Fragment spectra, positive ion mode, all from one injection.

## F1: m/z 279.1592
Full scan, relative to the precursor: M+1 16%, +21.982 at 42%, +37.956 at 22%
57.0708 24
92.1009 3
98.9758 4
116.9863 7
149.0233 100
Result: [M+H]+ of C16H22O4; best candidate, uncertain: MEHP, CCCCC(CC)COC(=O)c1ccccc1C(=O)O. (p = 0.54). Eluted at 1.3 min. CE 30.
Peak formulas, by exact mass: m/z 149.0233 C8H5O3+; m/z 57.0708 C4H9+
Possible structures for C16H22O4 [M+H]+ (probability): MEHP, CCCCC(CC)COC(=O)c1ccccc1C(=O)O: 0.54; Dibutyl phthalate, CCCCOC(=O)c1ccccc1C(=O)OCCCC: 0.08; Octyl hydrogen phthalate, CCCCCCCCOC(=O)c1ccccc1C(=O)O: 0.06; Diisobutyl phthalate, CC(C)COC(=O)c1ccccc1C(=O)OCC(C)C: 0.04; none of these: 0.28

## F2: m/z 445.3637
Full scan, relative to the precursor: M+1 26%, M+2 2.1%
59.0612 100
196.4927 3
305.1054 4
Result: Best ion formula, uncertain: C24H49N2O5+. Another ion of the same compound would help confirm this. (p = 0.73). Eluted at 1.3 min. CE 30.
Peak formulas, by exact mass: m/z 59.0612 C2H7N2+

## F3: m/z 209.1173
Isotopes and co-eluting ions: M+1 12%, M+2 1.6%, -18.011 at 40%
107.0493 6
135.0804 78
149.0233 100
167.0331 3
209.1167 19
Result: The ion is C12H17O3+. Possibly formed in the source. Some main peaks are unassigned, so the spectrum may be mixed. Eluted at 1.3 min. CE 30.

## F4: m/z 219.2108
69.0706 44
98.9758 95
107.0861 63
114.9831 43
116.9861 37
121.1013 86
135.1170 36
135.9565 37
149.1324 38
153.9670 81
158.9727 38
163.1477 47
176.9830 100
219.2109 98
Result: Best ion formula, uncertain: C16H27+. The spectrum may be mixed. Eluted at 1.3 min. CE 30.

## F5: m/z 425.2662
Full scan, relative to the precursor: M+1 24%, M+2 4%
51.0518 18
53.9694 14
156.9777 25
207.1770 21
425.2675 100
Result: The ion is C22H42KO5+. Another ion of the same compound would help confirm this. Eluted at 1.3 min. CE 30.

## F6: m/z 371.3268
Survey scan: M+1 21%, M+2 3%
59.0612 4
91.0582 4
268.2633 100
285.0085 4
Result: The ion is C21H43N2O3+. Eluted at 1.3 min. CE 30.

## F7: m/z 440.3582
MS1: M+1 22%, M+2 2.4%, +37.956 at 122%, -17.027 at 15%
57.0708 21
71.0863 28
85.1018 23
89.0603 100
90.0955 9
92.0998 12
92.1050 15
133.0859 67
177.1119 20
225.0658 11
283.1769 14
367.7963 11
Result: [M+NH4]+ of C22H46O7; a weak lead is CCCCCCCCCCOCCOCCOCCOCCOCCOCCO or something close to it. (p = 0.61). Eluted at 1.3 min. CE 30.
Peak formulas, by exact mass: m/z 283.1769 C12H27O7+; m/z 177.1119 C8H17O4+; m/z 133.0859 C6H13O3+; m/z 89.0603 C4H9O2+; m/z 85.1018 C6H13+; m/z 71.0863 C5H11+; m/z 57.0708 C4H9+
Possible structures for C22H46O7 [M+NH4]+ (probability): CCCCCCCCCCOCCOCCOCCOCCOCCOCCO: 0.61; CC(C)CCCCCCCOCCOCCOCCOCCOCCOCCO: 0.06; none of these: 0.33

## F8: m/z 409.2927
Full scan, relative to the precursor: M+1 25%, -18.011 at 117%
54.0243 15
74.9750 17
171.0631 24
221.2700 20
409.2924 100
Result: The ion is C22H42NaO5+. Another ion of the same compound would help confirm this. Eluted at 1.3 min. CE 30.

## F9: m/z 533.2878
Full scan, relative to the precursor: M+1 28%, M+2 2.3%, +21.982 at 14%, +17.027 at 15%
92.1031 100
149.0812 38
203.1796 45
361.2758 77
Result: Best ion formula, uncertain: C26H46O9P+. (p = 0.53). Eluted at 1.3 min. CE 30.
Peak formulas, by exact mass: m/z 361.2758 C23H37O3+; m/z 203.1796 C15H23+; m/z 149.0812 C6H13O4+

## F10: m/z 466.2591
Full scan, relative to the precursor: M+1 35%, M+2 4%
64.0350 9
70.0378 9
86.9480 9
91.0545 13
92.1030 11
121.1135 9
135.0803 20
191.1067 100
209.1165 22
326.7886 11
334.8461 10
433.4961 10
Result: Best ion formula, uncertain: C28H36NO5+. A better scan would help confirm this. (p = 0.86). Eluted at 1.3 min. CE 30.
Peak formulas, by exact mass: m/z 191.1067 C12H15O2+; m/z 135.0803 C9H11O+; m/z 91.0545 C7H7+

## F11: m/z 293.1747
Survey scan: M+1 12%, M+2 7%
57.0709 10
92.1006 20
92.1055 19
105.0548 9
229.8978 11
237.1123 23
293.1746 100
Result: The ion is C17H25O4+. A better scan would help confirm this. Eluted at 1.3 min. CE 30.

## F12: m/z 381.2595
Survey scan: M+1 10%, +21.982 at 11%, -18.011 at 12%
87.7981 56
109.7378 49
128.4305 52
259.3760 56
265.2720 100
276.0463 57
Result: The ion is C18H39NO5P+. The selected precursor is its M+1 isotope peak. Eluted at 1.3 min. CE 30.

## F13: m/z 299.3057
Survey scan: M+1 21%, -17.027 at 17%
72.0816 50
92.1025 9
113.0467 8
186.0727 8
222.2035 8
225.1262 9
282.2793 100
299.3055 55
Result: [M+H]+ of C18H38N2O; a weak lead is N-(4-aminobutyl)tetradecanamide, CCCCCCCCCCCCCC(=O)NCCCCN or something close to it. (p = 0.59). Eluted at 1.3 min. CE 30.
Peak formulas, by exact mass: m/z 299.3055 C18H39N2O+ precursor; m/z 282.2793 C18H36NO+ (NH3 lost); m/z 72.0816 C4H10N+
Possible structures for C18H38N2O [M+H]+ (probability): N-(4-aminobutyl)tetradecanamide, CCCCCCCCCCCCCC(=O)NCCCCN: 0.59; none of these: 0.41

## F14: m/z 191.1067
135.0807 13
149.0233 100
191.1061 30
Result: The ion is C12H15O2+. Another ion of the same compound would help confirm this. Some main peaks are unassigned, so the spectrum may be mixed. The spectrum may be mixed. Eluted at 1.3 min. CE 30.

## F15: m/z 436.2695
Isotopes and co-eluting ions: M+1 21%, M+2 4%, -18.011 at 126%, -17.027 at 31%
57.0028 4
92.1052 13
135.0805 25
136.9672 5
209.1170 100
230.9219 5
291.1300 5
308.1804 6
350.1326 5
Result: Best ion formula, uncertain: C24H38NO6+. A better scan would help confirm this. (p = 0.71). Eluted at 1.4 min. CE 30.
Peak formulas, by exact mass: m/z 209.1170 C12H17O3+; m/z 135.0805 C9H11O+

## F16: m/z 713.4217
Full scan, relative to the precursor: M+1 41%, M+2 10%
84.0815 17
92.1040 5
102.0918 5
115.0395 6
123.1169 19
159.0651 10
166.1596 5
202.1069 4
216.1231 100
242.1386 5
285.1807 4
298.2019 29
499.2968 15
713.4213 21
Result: Best ion formula, uncertain: C36H61N2O12+. (p = 0.67). Eluted at 1.4 min. CE 30.
Peak formulas, by exact mass: m/z 713.4213 C36H61N2O12+ precursor; m/z 298.2019 C16H28NO4+; m/z 242.1386 C12H20NO4+; m/z 216.1231 C10H18NO4+; m/z 166.1596 C11H20N+; m/z 159.0651 C7H11O4+; m/z 123.1169 C9H15+; m/z 115.0395 C5H7O3+; m/z 102.0918 C5H12NO+; m/z 84.0815 C5H10N+

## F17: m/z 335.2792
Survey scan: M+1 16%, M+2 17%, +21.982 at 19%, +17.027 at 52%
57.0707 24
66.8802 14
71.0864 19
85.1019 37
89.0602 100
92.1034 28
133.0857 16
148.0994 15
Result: [M+H]+ of C18H38O5; a weak lead is 2-[2-[2-(2-decoxyethoxy)ethoxy]ethoxy]ethanol, CCCCCCCCCCOCCOCCOCCOCCO or something close to it. (p = 0.66). Eluted at 1.4 min. CE 30.
Peak formulas, by exact mass: m/z 85.1019 C6H13+; m/z 71.0864 C5H11+; m/z 57.0707 C4H9+
Possible structures for C18H38O5 [M+H]+ (probability): 2-[2-[2-(2-decoxyethoxy)ethoxy]ethoxy]ethanol, CCCCCCCCCCOCCOCCOCCOCCO: 0.66; none of these: 0.34

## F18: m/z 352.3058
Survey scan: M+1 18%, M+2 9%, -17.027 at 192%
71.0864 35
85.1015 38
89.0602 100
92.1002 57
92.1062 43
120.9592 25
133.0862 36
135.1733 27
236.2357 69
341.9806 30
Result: The ion is C18H42NO5+. Another ion of the same compound would help confirm this. Eluted at 1.4 min. CE 30.

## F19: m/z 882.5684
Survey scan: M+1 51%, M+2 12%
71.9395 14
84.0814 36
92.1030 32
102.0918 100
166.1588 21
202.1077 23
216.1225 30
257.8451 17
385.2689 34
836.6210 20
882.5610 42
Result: By mass alone: 102.0918 C5H12NO+, 84.0814 C5H10N+. Possible markers: 84.0814 (lysine or pipecolate immonium). No confident formula. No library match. Eluted at 1.4 min. CE 30.

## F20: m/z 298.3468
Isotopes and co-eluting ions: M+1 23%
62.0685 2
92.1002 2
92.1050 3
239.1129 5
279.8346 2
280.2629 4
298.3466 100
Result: Best ion formula, uncertain: C20H44N+. A better scan would help confirm this. Eluted at 1.4 min. CE 30.

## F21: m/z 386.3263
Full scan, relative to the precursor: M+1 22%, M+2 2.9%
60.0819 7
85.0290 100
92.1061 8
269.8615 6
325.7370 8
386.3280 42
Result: Best ion formula, uncertain: C22H44NO4+. A better scan would help confirm this. (p = 0.72). Eluted at 1.4 min. CE 30.
Peak formulas, by exact mass: m/z 386.3280 C22H44NO4+ precursor; m/z 85.0290 C4H5O2+; m/z 60.0819 C3H10N+

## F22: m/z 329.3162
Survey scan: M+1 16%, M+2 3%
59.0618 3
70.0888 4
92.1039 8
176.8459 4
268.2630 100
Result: Best ion formula, uncertain: C19H41N2O2+. Eluted at 1.4 min. CE 30.

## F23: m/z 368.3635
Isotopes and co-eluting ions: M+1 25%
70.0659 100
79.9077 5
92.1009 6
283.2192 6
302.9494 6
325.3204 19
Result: Best ion formula, uncertain: C22H46N3O+. Another ion of the same compound would help confirm this. (p = 0.60). Eluted at 1.4 min. CE 30.
Peak formulas, by exact mass: m/z 70.0659 C4H8N+

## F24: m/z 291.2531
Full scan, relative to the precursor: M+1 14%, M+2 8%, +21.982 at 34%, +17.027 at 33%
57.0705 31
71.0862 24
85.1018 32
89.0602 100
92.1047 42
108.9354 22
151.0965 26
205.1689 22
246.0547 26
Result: [M+H]+ of C16H34O4; a weak lead is 2-[2-(2-decoxyethoxy)ethoxy]ethanol, CCCCCCCCCCOCCOCCOCCO or something close to it. Likely class: Organooxygen compounds. (p = 0.69). Eluted at 1.4 min. CE 30.
Peak formulas, by exact mass: m/z 151.0965 C6H15O4+; m/z 85.1018 C6H13+; m/z 71.0862 C5H11+; m/z 57.0705 C4H9+
Possible structures for C16H34O4 [M+H]+ (probability): 2-[2-(2-decoxyethoxy)ethoxy]ethanol, CCCCCCCCCCOCCOCCOCCO: 0.69; 2-[2-[2-(8-methylnonoxy)ethoxy]ethoxy]ethanol, CC(C)CCCCCCCOCCOCCOCCO: 0.03; none of these: 0.28

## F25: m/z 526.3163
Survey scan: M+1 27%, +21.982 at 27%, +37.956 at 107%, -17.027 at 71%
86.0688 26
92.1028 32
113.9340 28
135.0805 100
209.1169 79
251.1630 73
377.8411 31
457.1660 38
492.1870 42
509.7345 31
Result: The ion is C31H44NO6+. A better scan would help confirm this. Eluted at 1.4 min. CE 30.

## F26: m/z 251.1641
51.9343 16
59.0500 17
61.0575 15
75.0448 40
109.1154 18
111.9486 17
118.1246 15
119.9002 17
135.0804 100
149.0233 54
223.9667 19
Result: The ion is C15H23O3+. The spectrum may be mixed. Eluted at 1.4 min. CE 30.

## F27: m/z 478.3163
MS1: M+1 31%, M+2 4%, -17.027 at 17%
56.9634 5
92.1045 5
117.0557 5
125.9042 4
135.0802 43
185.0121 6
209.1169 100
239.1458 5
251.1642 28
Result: [M+NH4]+ of C27H40O6; best candidate, uncertain: CC(C)OCC(O)COc1ccc(C(C)(C)c2ccc(OCC(O)COC(C)C)cc2)cc1. (p = 0.60). Eluted at 1.4 min. CE 30.
Peak formulas, by exact mass: m/z 251.1642 C15H23O3+; m/z 209.1169 C12H17O3+; m/z 135.0802 C9H11O+; m/z 117.0557 C5H9O3+
Possible structures for C27H40O6 [M+NH4]+ (probability): CC(C)OCC(O)COc1ccc(C(C)(C)c2ccc(OCC(O)COC(C)C)cc2)cc1: 0.60; none of these: 0.40

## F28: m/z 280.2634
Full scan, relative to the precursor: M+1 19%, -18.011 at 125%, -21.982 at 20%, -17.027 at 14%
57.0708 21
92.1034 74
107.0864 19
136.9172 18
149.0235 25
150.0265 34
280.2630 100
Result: Best ion formula, uncertain: C18H34NO+. Another ion of the same compound would help confirm this. Some main peaks are unassigned, so the spectrum may be mixed. Eluted at 1.4 min. CE 30.

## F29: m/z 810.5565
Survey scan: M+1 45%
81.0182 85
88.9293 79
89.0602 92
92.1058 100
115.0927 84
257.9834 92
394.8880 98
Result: The ion is C41H80NO14+. A better scan would help confirm this. Some main peaks are unassigned, so the spectrum may be mixed. Eluted at 1.4 min. CE 30.

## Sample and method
Species: Homo sapiens
MS platform: Thermo Q Exactive Orbitrap
Study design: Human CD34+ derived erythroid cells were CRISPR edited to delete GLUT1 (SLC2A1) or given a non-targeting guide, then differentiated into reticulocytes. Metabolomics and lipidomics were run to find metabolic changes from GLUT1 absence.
Method: lipidomics, positive mode
Extract: MeOH:MeCN:H2O (5:3:2)
Material: cultured CD34+-derived reticulocytes
Project: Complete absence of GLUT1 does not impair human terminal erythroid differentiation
